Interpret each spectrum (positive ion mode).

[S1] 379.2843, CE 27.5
67.0551 ... 9 (C5H7+)
69.0707 ... 23 (C5H9+)
79.0549 ... 10 (C6H7+)
81.0706 ... 15 (C6H9+)
93.0705 ... 24 (C7H9+)
95.0861 ... 13 (C7H11+)
107.0859 ... 25 (C8H11+)
121.1014 ... 11 (C9H13+)
135.0806 ... 30 (C9H11O+)
165.0913 ... 23 (C10H13O2+)
177.1274 ... 14 (C12H17O+)
209.1536 ... 9 (C13H21O2+)
347.2581 ... 100 (C22H35O3+)
379.2844 ... 27 (precursor)
C23H39O4+; most likely C23H38O4 as [M+H]+. No structure assigned. Estimated probability 0.83.

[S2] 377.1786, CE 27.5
56.9657 ... 1
72.0815 ... 1
85.0293 ... 1 (C4H5O2+)
137.0600 ... 2 (C8H9O2+)
138.0635 ... 1
179.0707 ... 1 (C10H11O3+)
180.0735 ... 1
199.0958 ... 1 (C10H15O4+)
215.0314 ... 1
215.1256 ... 8 (C9H20NaO4+)
261.1316 ... 3 (C10H22NaO6+)
319.1364 ... 15 (C12H24NaO8+)
320.1395 ... 1
377.1788 ... 100 (precursor)
Tentative composition C15H30NaO9+. Estimated probability 0.73.

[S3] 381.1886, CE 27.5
69.0706 ... 1 (C5H9+)
83.0862 ... 1 (C6H11+)
105.0702 ... 1 (C8H9+)
148.1705 ... 1
179.0679 ... 3 (C8H12NaO3+)
209.0794 ... 1 (C9H14NaO4+)
225.1096 ... 2 (C10H18NaO4+)
253.1050 ... 7 (C11H18NaO5+)
267.0934 ... 1
275.9809 ... 1
285.1019 ... 1
345.3138 ... 1
363.1794 ... 1 (C18H28NaO6+)
381.1883 ... 100 (precursor)
Tentative composition C18H30NaO7+. Estimated probability 0.83.

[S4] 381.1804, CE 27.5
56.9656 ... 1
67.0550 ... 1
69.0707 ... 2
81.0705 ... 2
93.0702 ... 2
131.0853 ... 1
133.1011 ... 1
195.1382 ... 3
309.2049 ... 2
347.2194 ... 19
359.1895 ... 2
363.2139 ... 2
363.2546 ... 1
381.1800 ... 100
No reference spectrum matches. Formula: undetermined. Low-mass fragments fit 133.1011 C10H13+, 131.0853 C10H11+, 93.0702 C7H9+, 81.0705 C6H9+.

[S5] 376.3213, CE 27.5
69.0707 ... 14 (C5H9+)
71.0863 ... 32 (C5H11+)
81.0706 ... 13 (C6H9+)
86.0971 ... 11 (C5H12N+)
88.1127 ... 100 (C5H14N+)
93.0705 ... 10 (C7H9+)
95.0498 ... 13 (C6H7O+)
95.0861 ... 13 (C7H11+)
109.0651 ... 16 (C7H9O+)
165.1275 ... 69 (C11H17O+)
278.2480 ... 24 (C18H32NO+)
317.1786 ... 10
335.1894 ... 40
376.3215 ... 54 (precursor)
C24H42NO2+; most likely C24H41NO2 as [M+H]+. No structure assigned. Estimated probability 0.74.

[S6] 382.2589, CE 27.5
55.0551 ... 45 (C4H7+)
56.9657 ... 50
67.0551 ... 65 (C5H7+)
69.0707 ... 80 (C5H9+)
79.0549 ... 100 (C6H7+)
81.0706 ... 71 (C6H9+)
91.0548 ... 88 (C7H7+)
93.0704 ... 69 (C7H9+)
105.0703 ... 41 (C8H9+)
108.0813 ... 38 (C7H10N+)
278.1758 ... 36 (C16H24NO3+)
359.1889 ... 65
364.2481 ... 93 (C21H34NO4+)
377.1999 ... 55
C21H36NO5+; most likely C21H35NO5 as [M+H]+. No structure assigned. Estimated probability 0.87.

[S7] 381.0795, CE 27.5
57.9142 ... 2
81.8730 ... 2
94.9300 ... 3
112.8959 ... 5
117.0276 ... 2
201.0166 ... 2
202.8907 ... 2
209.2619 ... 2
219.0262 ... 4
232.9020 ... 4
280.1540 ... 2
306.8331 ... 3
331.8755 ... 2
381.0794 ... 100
Likely inorganic or metal-containing ion. Estimated probability 0.65.

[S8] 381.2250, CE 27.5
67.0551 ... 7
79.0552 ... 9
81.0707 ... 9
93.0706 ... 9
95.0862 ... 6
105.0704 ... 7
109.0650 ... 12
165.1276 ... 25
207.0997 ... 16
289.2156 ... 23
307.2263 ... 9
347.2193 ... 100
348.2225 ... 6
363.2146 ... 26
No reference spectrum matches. Formula candidates: C19H34NaO6+ (55% of fragment height). Precursor loses H2O to 363.2146. Low-mass fragments fit 165.1276 C11H17O+, 109.0650 C7H9O+, 105.0704 C8H9+.

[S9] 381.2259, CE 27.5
55.0551 ... 9 (C4H7+)
67.0551 ... 9 (C5H7+)
79.0549 ... 8 (C6H7+)
81.0706 ... 6 (C6H9+)
93.0704 ... 6 (C7H9+)
97.1017 ... 6 (C7H13+)
107.0860 ... 5 (C8H11+)
109.1016 ... 5 (C8H13+)
121.0651 ... 5 (C8H9O+)
125.0965 ... 9 (C8H13O+)
137.0961 ... 16 (C9H13O+)
189.1126 ... 7 (C9H17O4+)
289.1793 ... 18 (C18H25O3+)
381.2256 ... 100 (precursor)
Tentative composition C21H33O6+. Estimated probability 0.53.

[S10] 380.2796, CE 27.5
62.0609 ... 8 (C2H8NO+)
74.0608 ... 6 (C3H8NO+)
81.0706 ... 8 (C6H9+)
93.0704 ... 8 (C7H9+)
95.0861 ... 7 (C7H11+)
100.0761 ... 8 (C5H10NO+)
105.0702 ... 6 (C8H9+)
107.0859 ... 8 (C8H11+)
119.0857 ... 4 (C9H11+)
121.1014 ... 7 (C9H13+)
131.0857 ... 4 (C10H11+)
133.1011 ... 5 (C10H13+)
145.1012 ... 4 (C11H13+)
380.2794 ... 100 (precursor)
C22H38NO4+; most likely C22H37NO4 as [M+H]+. No structure assigned. Estimated probability 0.72.

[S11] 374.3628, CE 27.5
57.0708 ... 6 (C4H9+)
58.0659 ... 1 (C3H8N+)
70.0659 ... 16 (C4H8N+)
71.0863 ... 2 (C5H11+)
72.0816 ... 1
85.1017 ... 1
88.0763 ... 19 (C4H10NO+)
102.0918 ... 11 (C5H12NO+)
132.1020 ... 1
150.1122 ... 1
312.3258 ... 34 (C20H42NO+)
313.3293 ... 3
356.3513 ... 3
374.3628 ... 100 (precursor)
Tentatively 2-[hexadecyl-[2-(2-hydroxyethoxy)ethyl]amino]ethanol, CCCCCCCCCCCCCCCCN(CCO)CCOCCO or a related isomer (C22H47NO3, [M+H]+). Estimated probability 0.62.
Structure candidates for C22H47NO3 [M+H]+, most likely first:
62% 2-[hexadecyl-[2-(2-hydroxyethoxy)ethyl]amino]ethanol, CCCCCCCCCCCCCCCCN(CCO)CCOCCO
38% something else

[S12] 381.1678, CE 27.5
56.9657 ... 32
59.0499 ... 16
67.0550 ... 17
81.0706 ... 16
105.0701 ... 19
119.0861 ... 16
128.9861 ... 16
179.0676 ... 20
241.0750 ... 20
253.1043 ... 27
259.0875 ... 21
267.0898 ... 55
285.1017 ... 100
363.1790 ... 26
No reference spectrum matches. Formula: undetermined. Low-mass fragments fit 119.0861 C9H11+, 105.0701 C8H9+.

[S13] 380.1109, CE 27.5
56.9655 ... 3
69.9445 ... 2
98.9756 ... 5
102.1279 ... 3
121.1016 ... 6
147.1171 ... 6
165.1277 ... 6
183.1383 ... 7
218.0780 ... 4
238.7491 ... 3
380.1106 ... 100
Tentative composition C19H19NNaO6+.

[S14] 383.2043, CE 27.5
69.0343 ... 13 (C4H5O+)
81.0705 ... 12 (C6H9+)
85.0290 ... 12 (C4H5O2+)
91.0548 ... 10 (C7H7+)
93.0705 ... 29 (C7H9+)
95.0859 ... 9 (C7H11+)
105.0703 ... 15 (C8H9+)
107.0859 ... 29 (C8H11+)
133.1012 ... 9 (C10H13+)
135.1168 ... 15 (C10H15+)
163.1119 ... 11 (C11H15O+)
243.1382 ... 11 (C16H19O2+)
261.1488 ... 16 (C16H21O3+)
383.2045 ... 100 (precursor)
Tentative composition C18H32NaO7+. This spectrum alone may not be enough to confirm it. Estimated probability 0.58.
Structure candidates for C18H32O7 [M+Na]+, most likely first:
32% Tributyl citrate, CCCCOC(=O)CC(O)(CC(=O)OCCCC)C(=O)OCCCC
5% tris(2-methylpropyl) 2-hydroxypropane-1,2,3-tricarboxylate, CC(C)COC(=O)CC(O)(CC(=O)OCC(C)C)C(=O)OCC(C)C
5% dibutyl 2-(1-butylperoxyethenyl)-2-hydroxybutanedioate, C=C(OOCCCC)C(O)(CC(=O)OCCCC)C(=O)OCCCC
58% something else

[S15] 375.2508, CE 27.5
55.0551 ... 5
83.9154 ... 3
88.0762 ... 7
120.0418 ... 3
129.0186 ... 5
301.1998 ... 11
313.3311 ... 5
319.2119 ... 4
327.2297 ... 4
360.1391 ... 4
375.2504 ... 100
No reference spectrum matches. Formula: undetermined. Low-mass fragments fit 129.0186 C5H5O4+, 88.0762 C4H10NO+.

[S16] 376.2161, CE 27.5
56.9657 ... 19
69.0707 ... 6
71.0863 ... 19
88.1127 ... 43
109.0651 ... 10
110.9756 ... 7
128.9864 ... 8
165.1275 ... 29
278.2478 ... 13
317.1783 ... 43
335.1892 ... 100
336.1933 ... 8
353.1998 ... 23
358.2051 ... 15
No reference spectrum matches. Formula candidates: C18H34NO5S+ (56% of fragment height). Precursor loses H2O to 358.2051. Low-mass fragments fit 165.1275 C11H17O+, 109.0651 C7H9O+, 88.1127 C5H14N+.

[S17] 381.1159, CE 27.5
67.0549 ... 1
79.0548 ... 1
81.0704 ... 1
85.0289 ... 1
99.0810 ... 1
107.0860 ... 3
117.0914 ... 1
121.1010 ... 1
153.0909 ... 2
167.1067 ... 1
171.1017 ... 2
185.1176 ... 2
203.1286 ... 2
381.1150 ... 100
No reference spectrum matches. Formula: undetermined. Low-mass fragments fit 171.1017 C9H15O3+, 121.1010 C9H13+, 117.0914 C6H13O2+, 107.0860 C8H11+, 99.0810 C6H11O+, 85.0289 C4H5O2+, 81.0704 C6H9+, 79.0548 C6H7+.

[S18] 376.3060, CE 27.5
55.0551 ... 26 (C4H7+)
67.0551 ... 85 (C5H7+)
71.0499 ... 60 (C4H7O+)
81.0707 ... 38 (C6H9+)
97.1018 ... 24 (C7H13+)
109.1016 ... 78 (C8H13+)
125.0964 ... 23 (C8H13O+)
155.1069 ... 21 (C9H15O2+)
155.1432 ... 22 (C10H19O+)
173.1174 ... 100 (C9H17O3+)
187.1330 ... 80 (C10H19O3+)
203.1279 ... 32 (C10H19O4+)
277.2162 ... 23 (C18H29O2+)
335.1525 ... 19
C20H42NO5+; most likely C20H38O5 as [M+NH4]+. No structure assigned. Estimated probability 0.88.

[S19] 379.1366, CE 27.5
55.0549 ... 1 (C4H7+)
67.0550 ... 1 (C5H7+)
81.0703 ... 1 (C6H9+)
95.0496 ... 1 (C6H7O+)
98.9759 ... 1
113.0598 ... 1 (C6H9O2+)
121.0650 ... 2 (C8H9O+)
185.0418 ... 3 (C6H10NaO5+)
216.0760 ... 8 (C11H13NaO3+•)
217.0832 ... 10 (C11H14NaO3+)
274.9742 ... 1
287.1642 ... 2
292.9852 ... 1
379.1356 ... 100 (precursor)
C17H24NaO8+; most likely C17H24O8 as [M+Na]+. No structure assigned. Estimated probability 0.89.
Structure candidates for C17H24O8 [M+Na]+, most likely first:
5% Acantrifoside E, CC=Cc1cc(OC)c(OC2OC(CO)C(O)C(O)C2O)c(OC)c1
5% 4-allyl-2,6-dimethoxyphenyl glucoside, C=CCc1cc(OC)c(OC2OC(CO)C(O)C(O)C2O)c(OC)c1
90% something else

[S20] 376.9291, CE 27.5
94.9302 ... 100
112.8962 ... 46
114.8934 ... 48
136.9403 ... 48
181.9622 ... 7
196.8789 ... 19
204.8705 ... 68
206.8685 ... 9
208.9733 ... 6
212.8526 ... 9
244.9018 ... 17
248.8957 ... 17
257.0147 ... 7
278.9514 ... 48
Likely inorganic or metal-containing ion. Estimated probability 0.65.

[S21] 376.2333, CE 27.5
55.0551 ... 61 (C4H7+)
67.0551 ... 100 (C5H7+)
69.0707 ... 65 (C5H9+)
79.0549 ... 62 (C6H7+)
81.0706 ... 67 (C6H9+)
91.0550 ... 42 (C7H7+)
93.0705 ... 47 (C7H9+)
95.0861 ... 68 (C7H11+)
97.0654 ... 39 (C6H9O+)
97.1017 ... 50 (C7H13+)
109.0652 ... 53 (C7H9O+)
115.0757 ... 47 (C6H11O2+)
125.0963 ... 56 (C8H13O+)
173.1174 ... 42 (C9H17O3+)
C18H34NO7+; most likely C18H30O7 as [M+NH4]+. No structure assigned. Estimated probability 0.85.

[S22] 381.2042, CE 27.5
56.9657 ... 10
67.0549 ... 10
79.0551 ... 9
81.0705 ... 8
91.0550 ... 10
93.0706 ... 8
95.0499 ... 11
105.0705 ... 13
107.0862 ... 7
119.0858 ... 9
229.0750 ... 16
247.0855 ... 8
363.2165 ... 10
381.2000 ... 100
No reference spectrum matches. Formula: undetermined. Low-mass fragments fit 119.0858 C9H11+, 107.0862 C8H11+, 105.0705 C8H9+.

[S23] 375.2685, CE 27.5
79.0549 ... 35 (C6H7+)
81.0706 ... 52 (C6H9+)
91.0548 ... 51 (C7H7+)
93.0705 ... 75 (C7H9+)
95.0497 ... 42 (C6H7O+)
95.0861 ... 38 (C7H11+)
105.0703 ... 100 (C8H9+)
107.0859 ... 42 (C8H11+)
119.0858 ... 72 (C9H11+)
121.1014 ... 60 (C9H13+)
131.0857 ... 39 (C10H11+)
145.1013 ... 56 (C11H13+)
157.1014 ... 37 (C12H13+)
159.1169 ... 35 (C12H15+)
Tentative composition C27H35O+. Estimated probability 0.74.
Structure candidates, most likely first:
13% 3-hydroxy-10'-apo-alpha-carotenal, CC(C=CC=O)=CC=CC=C(C)C=CC=C(C)C=CC1C(C)=CC(O)CC1(C)C as [M+H-H2O]+
9% CC(C=CC=O)=CC=CC=C(C)C=CC=C(C)C=CC1C(C)=CC=CC1(C)C as [M+H]+ (in silico)
78% something else

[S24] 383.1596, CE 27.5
56.9655 ... 2
67.0550 ... 1 (C5H7+)
81.0704 ... 1 (C6H9+)
91.0546 ... 1
93.0705 ... 1
109.1018 ... 1
179.1421 ... 1
347.1436 ... 1
347.1834 ... 27 (C18H28NaO5+)
348.1862 ... 2
360.1914 ... 1
365.1662 ... 1
383.1592 ... 100 (precursor)
C18H29ClNaO5+; most likely C18H29ClO5 as [M+Na]+. No structure assigned. Estimated probability 0.90.

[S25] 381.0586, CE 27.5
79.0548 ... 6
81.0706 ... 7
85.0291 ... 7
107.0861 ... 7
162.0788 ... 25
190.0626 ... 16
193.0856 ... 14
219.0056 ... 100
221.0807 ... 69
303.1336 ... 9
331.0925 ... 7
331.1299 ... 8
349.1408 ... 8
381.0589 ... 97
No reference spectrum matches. Formula: undetermined. Precursor loses C6H10O5 to 219.0056. Low-mass fragments fit 107.0861 C8H11+, 79.0548 C6H7+.

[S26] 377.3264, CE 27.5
57.0708 ... 100 (C4H9+)
69.0707 ... 6 (C5H9+)
71.0863 ... 82 (C5H11+)
85.1018 ... 49 (C6H13+)
89.0603 ... 89
99.1172 ... 7 (C7H15+)
107.0706 ... 8 (C4H11O3+)
113.1327 ... 5 (C8H17+)
127.1485 ... 3
133.0861 ... 40
151.0966 ... 5 (C6H15O4+)
177.1124 ... 10
195.1228 ... 45 (C8H19O5+)
377.3271 ... 11 (precursor)
Tentatively 2-[2-[2-(2-tridecoxyethoxy)ethoxy]ethoxy]ethanol, CCCCCCCCCCCCCOCCOCCOCCOCCO or a related isomer (C21H44O5, [M+H]+). Estimated probability 0.58.
Structure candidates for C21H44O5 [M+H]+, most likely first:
58% 2-[2-[2-(2-tridecoxyethoxy)ethoxy]ethoxy]ethanol, CCCCCCCCCCCCCOCCOCCOCCOCCO
42% something else

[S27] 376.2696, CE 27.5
55.0551 ... 24 (C4H7+)
67.0550 ... 58 (C5H7+)
69.0707 ... 25 (C5H9+)
71.0499 ... 23 (C4H7O+)
79.0550 ... 42 (C6H7+)
81.0706 ... 35 (C6H9+)
93.0705 ... 42 (C7H9+)
95.0862 ... 20 (C7H11+)
97.0652 ... 100 (C6H9O+)
109.1018 ... 26 (C8H13+)
121.1015 ... 19 (C9H13+)
223.1325 ... 47
227.1279 ... 26
291.1953 ... 30 (C18H27O3+)
C19H38NO6+; most likely C19H34O6 as [M+NH4]+. No structure assigned. Estimated probability 0.90.

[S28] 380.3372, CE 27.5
57.0708 ... 82 (C4H9+)
69.0708 ... 7 (C5H9+)
71.0863 ... 65 (C5H11+)
85.1019 ... 38 (C6H13+)
89.0603 ... 100
99.1172 ... 9 (C7H15+)
107.0705 ... 8 (C4H11O3+)
113.1333 ... 5 (C8H17+)
133.0860 ... 38
151.0968 ... 9 (C6H15O4+)
177.1122 ... 10
195.1231 ... 88 (C8H19O5+)
363.3101 ... 77 (C20H43O5+)
364.3140 ... 9
Likely 3,6,9,12-Tetraoxatetracosan-1-ol, CCCCCCCCCCCCOCCOCCOCCOCCO or a close isomer (C20H42O5, [M+NH4]+). Class: Organooxygen compounds. Estimated probability 0.78.
Structure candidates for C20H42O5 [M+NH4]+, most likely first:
78% 3,6,9,12-Tetraoxatetracosan-1-ol, CCCCCCCCCCCCOCCOCCOCCOCCO
5% 2-[2-[2-[2-(5-methylundecoxy)ethoxy]ethoxy]ethoxy]ethanol, CCCCCCC(C)CCCCOCCOCCOCCOCCO
17% something else

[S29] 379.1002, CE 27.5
109.0287 ... 1 (C6H5O2+)
127.0393 ... 1 (C6H7O3+)
147.0443 ... 1 (C9H7O2+)
169.0853 ... 2 (C9H13O3+)
179.0706 ... 1 (C10H11O3+)
181.0500 ... 1 (C9H9O4+)
185.0422 ... 2 (C6H10NaO5+)
201.1127 ... 1 (C10H17O4+)
207.0653 ... 1 (C11H11O4+)
217.0470 ... 4 (C10H10NaO4+)
379.0998 ... 100 (precursor)
Tentatively COc1cc(C=CC(=O)O)ccc1OC1OC(CO)C(O)C(O)C1O or a related isomer (C16H20O9, [M+Na]+). Estimated probability 0.52.
Structure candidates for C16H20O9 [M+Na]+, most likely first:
18% Feruloyl Hexoside, COc1cc(C=CC(=O)OC2OC(CO)C(O)C(O)C2O)ccc1O
6% COc1cc(C=CC(=O)O)ccc1OC1OC(CO)C(O)C(O)C1O
5% COc1ccc(C=CC(=O)O)c(OC2OC(CO)C(O)C(O)C2O)c1
3% COc1ccc(C=CC(=O)O)cc1OC1OC(CO)C(O)C(O)C1O
68% something else

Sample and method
Organism listed for the study: Sagittaria trifolia
Acquired on: Q Exactive
Project: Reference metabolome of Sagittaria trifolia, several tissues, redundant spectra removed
